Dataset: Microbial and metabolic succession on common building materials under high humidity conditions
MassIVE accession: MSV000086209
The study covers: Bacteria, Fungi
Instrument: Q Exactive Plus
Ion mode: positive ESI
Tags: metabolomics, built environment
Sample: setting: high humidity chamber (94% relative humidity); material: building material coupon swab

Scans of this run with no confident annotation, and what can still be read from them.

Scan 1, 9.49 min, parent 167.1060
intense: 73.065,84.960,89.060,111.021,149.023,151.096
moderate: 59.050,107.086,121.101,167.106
Ion formula C10H15O2+; adduct and structure open.

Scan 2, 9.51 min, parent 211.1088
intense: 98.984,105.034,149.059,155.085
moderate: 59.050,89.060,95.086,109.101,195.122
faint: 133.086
C8H20O4P+; most likely C8H19O4P as [M+H]+. No structure assigned.

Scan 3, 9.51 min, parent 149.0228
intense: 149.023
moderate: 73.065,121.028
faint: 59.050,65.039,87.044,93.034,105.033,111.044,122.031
Ion formula C8H5O3+; adduct and structure open.

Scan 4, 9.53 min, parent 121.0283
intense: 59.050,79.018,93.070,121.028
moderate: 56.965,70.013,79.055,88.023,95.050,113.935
Tentative composition C7H5O2+. A better scan would help confirm this. Some main peaks are unassigned, so the spectrum may be mixed.

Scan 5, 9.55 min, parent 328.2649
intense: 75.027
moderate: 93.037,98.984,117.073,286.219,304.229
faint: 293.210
Neutral losses: C3H6 to 286.219. Formula candidates: C19H38NOS+ (score 0.14, explains 64%).

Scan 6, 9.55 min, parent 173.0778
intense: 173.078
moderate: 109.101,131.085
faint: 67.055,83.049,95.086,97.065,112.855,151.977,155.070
Tentative composition C6H14NaO4+. A better scan would help confirm this.

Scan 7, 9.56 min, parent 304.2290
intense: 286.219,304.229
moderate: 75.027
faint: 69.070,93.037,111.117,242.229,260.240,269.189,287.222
Neutral losses: H2O to 286.219. Small ions: 111.117 C8H15+, 69.070 C5H9+. Formula candidates: C16H34NO2S+ (score 0.45, explains 72%).

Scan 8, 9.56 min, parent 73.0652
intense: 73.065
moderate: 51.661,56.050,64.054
Ion formula C4H9O+; adduct and structure open. A better scan would help confirm this.

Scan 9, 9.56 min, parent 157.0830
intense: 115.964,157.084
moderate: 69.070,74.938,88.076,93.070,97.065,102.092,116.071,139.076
Ion formula C6H14NaO3+; adduct and structure open. This ion alone may not settle the call. Some main peaks are unassigned, so the spectrum may be mixed.

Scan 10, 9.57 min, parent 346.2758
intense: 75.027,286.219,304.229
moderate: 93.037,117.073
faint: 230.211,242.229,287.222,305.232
Neutral losses: C3H6 to 304.229. Formula candidates: C19H40NO2S+ (score 0.19, explains 79%).

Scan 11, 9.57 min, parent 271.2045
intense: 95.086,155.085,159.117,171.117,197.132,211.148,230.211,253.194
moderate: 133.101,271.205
Ion formula C19H27O+; adduct and structure open. Confidence 1.00.
Fragment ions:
  271.205: C19H27O+ precursor
  253.194: C19H25+ (H2O lost)
  211.148: C16H19+ (C3H8O lost)
  197.132: C15H17+ (C4H10O lost)
  171.117: C13H15+
  159.117: C12H15+
  155.085: C12H11+
  133.101: C10H13+
  95.086: C7H11+

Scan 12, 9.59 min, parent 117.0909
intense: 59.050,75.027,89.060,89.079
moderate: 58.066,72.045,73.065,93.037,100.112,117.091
Tentative composition C6H13O2+. Possibly formed in the source. Some main peaks are unassigned, so the spectrum may be mixed.

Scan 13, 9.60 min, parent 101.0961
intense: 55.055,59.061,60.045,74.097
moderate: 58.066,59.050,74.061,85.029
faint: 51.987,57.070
C6H13O+; most likely C6H12O as [M+H]+. No structure assigned. Some main peaks are unassigned, so the spectrum may be mixed.

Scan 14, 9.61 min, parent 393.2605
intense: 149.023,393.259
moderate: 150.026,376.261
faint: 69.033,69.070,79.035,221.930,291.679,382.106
Ion formula C21H38NaO5+; adduct and structure open. This ion alone may not settle the call.

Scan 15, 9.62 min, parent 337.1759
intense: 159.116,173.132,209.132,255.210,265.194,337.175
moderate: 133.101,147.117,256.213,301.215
Ion formula C20H26NaO3+; adduct and structure open. This ion alone may not settle the call. Confidence 0.91.
Fragment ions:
  337.175: C20H26NaO3+ precursor
  209.132: C16H17+
  173.132: C13H17+
  159.116: C12H15+
  147.117: C11H15+
  133.101: C10H13+
